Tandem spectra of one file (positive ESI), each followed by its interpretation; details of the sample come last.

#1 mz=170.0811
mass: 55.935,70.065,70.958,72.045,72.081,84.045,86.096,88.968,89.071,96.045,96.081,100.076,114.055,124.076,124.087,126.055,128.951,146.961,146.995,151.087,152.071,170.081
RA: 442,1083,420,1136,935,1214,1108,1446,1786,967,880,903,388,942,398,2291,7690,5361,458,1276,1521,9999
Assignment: Ion formula C8H12NO3+; adduct and structure open. A better scan would help confirm this. RT 27 s.

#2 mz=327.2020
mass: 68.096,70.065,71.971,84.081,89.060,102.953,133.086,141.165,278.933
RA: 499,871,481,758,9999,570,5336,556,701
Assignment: heptaethylene glycol, OCCOCCOCCOCCOCCOCCOCCO; C14H30O8, [M+H]+. No standard was run. Likely class: Organooxygen compounds. A better scan would help confirm this. Estimated probability 0.91. RT 135 s.
Fragment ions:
m/z 89.060 C4H9O2+ (piece *CCOCCO)
m/z 133.086 C6H13O3+ (piece *CCOCCOCCO)
Structure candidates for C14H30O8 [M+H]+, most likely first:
heptaethylene glycol, OCCOCCOCCOCCOCCOCCOCCO (0.91)
not listed (0.09)

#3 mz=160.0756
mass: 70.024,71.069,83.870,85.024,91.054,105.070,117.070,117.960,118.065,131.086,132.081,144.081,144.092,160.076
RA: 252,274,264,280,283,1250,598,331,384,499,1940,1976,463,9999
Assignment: Likely formula C10H9NO ([M+H]+, ion C10H10NO+). Estimated probability 0.81. RT 195 s.
Fragment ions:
m/z 91.054 C7H7+
m/z 105.070 C8H9+
m/z 117.070 C9H9+
m/z 118.065 C8H8N+
m/z 132.081 C9H10N+
m/z 160.076 precursor

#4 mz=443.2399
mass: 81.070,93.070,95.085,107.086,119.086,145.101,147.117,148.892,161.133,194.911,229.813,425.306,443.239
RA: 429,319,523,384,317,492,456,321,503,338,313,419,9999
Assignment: Tentative composition C24H36NaO6+. Estimated probability 0.66. RT 271 s.
Fragment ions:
m/z 81.070 C6H9+
m/z 93.070 C7H9+
m/z 95.085 C7H11+
m/z 107.086 C8H11+
m/z 119.086 C9H11+
m/z 145.101 C11H13+
m/z 147.117 C11H15+
m/z 161.133 C12H17+
m/z 443.239 precursor

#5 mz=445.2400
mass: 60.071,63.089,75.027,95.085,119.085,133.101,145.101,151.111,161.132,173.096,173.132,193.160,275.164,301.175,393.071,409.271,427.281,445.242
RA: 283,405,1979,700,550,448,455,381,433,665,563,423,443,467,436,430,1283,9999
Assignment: Low-mass fragments fit 161.132 C12H17+, 145.101 C11H13+, 133.101 C10H13+, 119.085 C9H11+, 95.085 C7H11+. Formula: undetermined. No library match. RT 305 s.

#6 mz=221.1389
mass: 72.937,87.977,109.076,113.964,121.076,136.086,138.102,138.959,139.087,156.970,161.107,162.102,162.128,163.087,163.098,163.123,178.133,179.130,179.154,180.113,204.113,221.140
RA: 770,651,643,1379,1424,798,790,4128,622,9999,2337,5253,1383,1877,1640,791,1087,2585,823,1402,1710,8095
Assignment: Neutral losses: NH3 to 204.113, C2H2O to 179.130, HNCO to 178.133. Low-mass fragments fit 163.123 C10H15N2+, 162.102 C9H12N3+, 161.107 C10H13N2+, 139.087 C7H11N2O+, 138.102 C7H12N3+, 136.086 C7H10N3+, 121.076 C7H9N2+, 109.076 C6H9N2+. Formula: undetermined. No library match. RT 709 s.

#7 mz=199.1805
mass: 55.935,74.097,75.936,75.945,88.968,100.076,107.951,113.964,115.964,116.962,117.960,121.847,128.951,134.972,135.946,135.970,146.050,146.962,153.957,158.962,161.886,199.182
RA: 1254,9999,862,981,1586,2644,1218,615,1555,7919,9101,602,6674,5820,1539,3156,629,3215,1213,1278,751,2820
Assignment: Reads as inorganic or metal-containing ion. Estimated probability 0.80. RT 726 s.

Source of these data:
Organism: Rattus
Acquired on: Q Exactive
Preparation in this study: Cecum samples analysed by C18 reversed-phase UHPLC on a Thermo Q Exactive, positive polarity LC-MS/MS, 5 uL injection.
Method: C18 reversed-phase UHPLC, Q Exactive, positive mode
Material: cecum
Title: SEED - Rat Cecum
Repository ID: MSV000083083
